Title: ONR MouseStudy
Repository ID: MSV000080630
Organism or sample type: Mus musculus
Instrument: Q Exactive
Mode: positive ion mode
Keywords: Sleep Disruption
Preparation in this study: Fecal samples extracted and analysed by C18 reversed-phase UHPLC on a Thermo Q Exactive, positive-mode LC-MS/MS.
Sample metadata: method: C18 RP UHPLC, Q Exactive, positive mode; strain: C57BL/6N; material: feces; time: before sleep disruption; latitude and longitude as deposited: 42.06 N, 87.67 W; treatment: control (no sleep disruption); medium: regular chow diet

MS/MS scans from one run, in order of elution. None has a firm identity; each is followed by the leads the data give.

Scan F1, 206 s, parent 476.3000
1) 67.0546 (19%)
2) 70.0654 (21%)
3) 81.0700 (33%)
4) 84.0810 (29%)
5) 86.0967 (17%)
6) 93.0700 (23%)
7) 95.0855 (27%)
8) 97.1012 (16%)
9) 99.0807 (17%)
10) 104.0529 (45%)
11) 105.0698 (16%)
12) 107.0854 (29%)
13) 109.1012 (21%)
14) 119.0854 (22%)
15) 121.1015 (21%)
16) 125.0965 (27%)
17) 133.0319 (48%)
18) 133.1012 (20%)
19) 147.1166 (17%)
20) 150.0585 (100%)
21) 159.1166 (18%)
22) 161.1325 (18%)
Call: Low-mass fragments fit 161.1325 C12H17+, 159.1166 C12H15+, 147.1166 C11H15+, 119.0854 C9H11+, 109.1012 C8H13+, 107.0854 C8H11+, 105.0698 C8H9+, 97.1012 C7H13+, 95.0855 C7H11+, 93.0700 C7H9+, 86.0967 C5H12N+, 84.0810 C5H10N+, 81.0700 C6H9+, 70.0654 C4H8N+, 67.0546 C5H7+. Possible markers: 86.0967 (leucine or isoleucine immonium), 84.0810 (lysine or pipecolate immonium), 70.0654 (proline immonium). Ranked ion formulas (unconfirmed): C24H46NO6S+ 0.17. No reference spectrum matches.

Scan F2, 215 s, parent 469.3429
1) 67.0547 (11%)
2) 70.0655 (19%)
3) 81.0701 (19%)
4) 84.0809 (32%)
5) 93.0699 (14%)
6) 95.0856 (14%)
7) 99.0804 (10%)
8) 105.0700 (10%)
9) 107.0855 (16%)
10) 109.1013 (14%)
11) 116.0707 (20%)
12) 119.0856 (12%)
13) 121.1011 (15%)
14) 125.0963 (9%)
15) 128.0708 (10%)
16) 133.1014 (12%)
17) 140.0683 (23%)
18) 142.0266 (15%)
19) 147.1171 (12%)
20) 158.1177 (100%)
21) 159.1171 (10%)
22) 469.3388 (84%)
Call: Low-mass fragments fit 159.1171 C12H15+, 147.1171 C11H15+, 119.0856 C9H11+, 116.0707 C5H10NO2+, 109.1013 C8H13+, 107.0855 C8H11+, 105.0700 C8H9+, 95.0856 C7H11+, 93.0699 C7H9+, 84.0809 C5H10N+, 81.0701 C6H9+, 70.0655 C4H8N+, 67.0547 C5H7+. Possible markers: 84.0809 (lysine or pipecolate immonium), 70.0655 (proline immonium). Formula: undetermined. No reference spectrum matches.

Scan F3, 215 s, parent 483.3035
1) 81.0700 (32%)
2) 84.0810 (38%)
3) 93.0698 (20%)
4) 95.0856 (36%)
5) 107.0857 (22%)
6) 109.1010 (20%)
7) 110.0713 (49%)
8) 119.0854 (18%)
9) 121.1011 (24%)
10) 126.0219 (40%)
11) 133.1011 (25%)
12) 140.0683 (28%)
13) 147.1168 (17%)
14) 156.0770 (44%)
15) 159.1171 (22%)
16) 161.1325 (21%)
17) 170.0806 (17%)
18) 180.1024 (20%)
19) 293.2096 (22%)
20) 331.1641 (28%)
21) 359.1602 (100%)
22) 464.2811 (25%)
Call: Low-mass fragments fit 161.1325 C12H17+, 159.1171 C12H15+, 147.1168 C11H15+, 119.0854 C9H11+, 109.1010 C8H13+, 107.0857 C8H11+, 95.0856 C7H11+, 93.0698 C7H9+, 84.0810 C5H10N+, 81.0700 C6H9+. Possible markers: 84.0810 (lysine or pipecolate immonium). Formula: undetermined. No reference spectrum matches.

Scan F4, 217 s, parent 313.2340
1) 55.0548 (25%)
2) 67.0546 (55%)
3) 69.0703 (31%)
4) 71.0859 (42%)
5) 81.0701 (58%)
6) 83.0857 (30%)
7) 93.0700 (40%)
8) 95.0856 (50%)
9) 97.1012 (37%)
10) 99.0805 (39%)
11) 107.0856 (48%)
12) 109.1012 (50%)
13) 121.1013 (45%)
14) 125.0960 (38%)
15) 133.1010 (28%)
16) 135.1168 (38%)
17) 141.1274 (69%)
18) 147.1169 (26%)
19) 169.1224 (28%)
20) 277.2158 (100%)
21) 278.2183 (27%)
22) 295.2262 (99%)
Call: Low-mass fragments fit 109.1012 C8H13+, 107.0856 C8H11+, 97.1012 C7H13+, 95.0856 C7H11+, 93.0700 C7H9+, 83.0857 C6H11+, 81.0701 C6H9+, 71.0859 C5H11+, 69.0703 C5H9+, 67.0546 C5H7+, 55.0548 C4H7+. Formula: undetermined. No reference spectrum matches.

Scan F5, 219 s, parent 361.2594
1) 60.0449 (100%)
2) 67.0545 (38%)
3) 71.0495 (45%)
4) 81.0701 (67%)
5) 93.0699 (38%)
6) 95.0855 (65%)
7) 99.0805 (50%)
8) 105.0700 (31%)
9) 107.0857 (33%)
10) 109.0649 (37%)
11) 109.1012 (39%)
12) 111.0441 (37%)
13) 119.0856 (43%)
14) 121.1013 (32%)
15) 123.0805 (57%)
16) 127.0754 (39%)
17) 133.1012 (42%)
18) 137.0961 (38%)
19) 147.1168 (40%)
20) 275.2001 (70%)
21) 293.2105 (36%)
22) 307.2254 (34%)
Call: Low-mass fragments fit 147.1168 C11H15+, 119.0856 C9H11+, 109.1012 C8H13+, 107.0857 C8H11+, 105.0700 C8H9+, 95.0855 C7H11+, 93.0699 C7H9+, 81.0701 C6H9+, 67.0545 C5H7+, 60.0449 C2H6NO+. Ranked ion formulas (unconfirmed): C20H33N4O2+ 0.12. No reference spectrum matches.

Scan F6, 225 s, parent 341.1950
1) 55.0547 (10%) = C4H7+
2) 67.0545 (14%) = C5H7+
3) 71.0858 (11%) = C5H11+
4) 79.0545 (10%) = C6H7+
5) 81.0701 (22%) = C6H9+
6) 83.0859 (10%) = C6H11+
7) 93.0700 (16%) = C7H9+
8) 95.0855 (22%) = C7H11+
9) 97.1013 (18%) = C7H13+
10) 99.0806 (14%) = C6H11O+
11) 107.0857 (23%) = C8H11+
12) 109.1013 (17%) = C8H13+
13) 121.1011 (19%)
14) 123.0803 (11%) = C8H11O+
15) 125.0961 (27%) = C8H13O+
16) 161.0956 (9%) = C11H13O+ (C7H16O5 lost)
17) 189.1120 (11%) = C9H17O4+ (C9H12O2 lost)
18) 291.1958 (10%)
19) 306.1565 (15%)
20) 317.6664 (100%)
21) 318.1683 (38%)
22) 318.6703 (12%)
Call: Best ion formula, uncertain: C18H29O6+. This scan alone may not settle the call. Confidence 0.88.

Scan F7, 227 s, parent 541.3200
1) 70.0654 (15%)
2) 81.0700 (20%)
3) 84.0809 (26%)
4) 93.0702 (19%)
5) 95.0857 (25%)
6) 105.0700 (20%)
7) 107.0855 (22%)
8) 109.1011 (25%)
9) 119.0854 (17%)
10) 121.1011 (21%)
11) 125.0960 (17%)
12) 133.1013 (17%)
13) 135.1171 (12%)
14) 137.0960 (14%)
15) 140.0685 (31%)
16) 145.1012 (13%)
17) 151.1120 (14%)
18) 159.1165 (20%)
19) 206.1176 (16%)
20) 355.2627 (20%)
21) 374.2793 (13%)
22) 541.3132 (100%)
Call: Low-mass fragments fit 159.1165 C12H15+, 145.1012 C11H13+, 135.1171 C10H15+, 119.0854 C9H11+, 109.1011 C8H13+, 107.0855 C8H11+, 105.0700 C8H9+, 95.0857 C7H11+, 93.0702 C7H9+, 84.0809 C5H10N+, 81.0700 C6H9+, 70.0654 C4H8N+. Possible markers: 84.0809 (lysine or pipecolate immonium), 70.0654 (proline immonium). Formula: undetermined. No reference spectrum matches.

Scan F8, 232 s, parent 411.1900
1) 67.0546 (12%) = C5H7+
2) 69.0702 (10%) = C5H9+
3) 71.0859 (8%) = C5H11+
4) 81.0701 (26%) = C6H9+
5) 93.0699 (14%) = C7H9+
6) 95.0856 (19%) = C7H11+
7) 107.0853 (10%) = C8H11+
8) 109.1013 (19%) = C8H13+
9) 119.0856 (9%) = C9H11+
10) 121.1012 (10%)
11) 133.1010 (9%)
12) 145.1012 (10%) = C11H13+
13) 147.1169 (12%) = C11H15+
14) 159.1166 (14%) = C12H15+
15) 197.0781 (9%)
16) 251.1804 (9%) = C19H23+ (C4H4N2O5 lost)
17) 277.2151 (8%)
18) 279.2318 (15%)
19) 281.1341 (14%) = C22H17+ (CH10N2O5 lost)
20) 293.2098 (10%)
21) 356.2666 (15%)
22) 411.1946 (100%) = C23H27N2O5+ (precursor)
Call: Best ion formula, uncertain: C23H27N2O5+. This spectrum alone may not be enough to confirm it. Confidence 0.55.
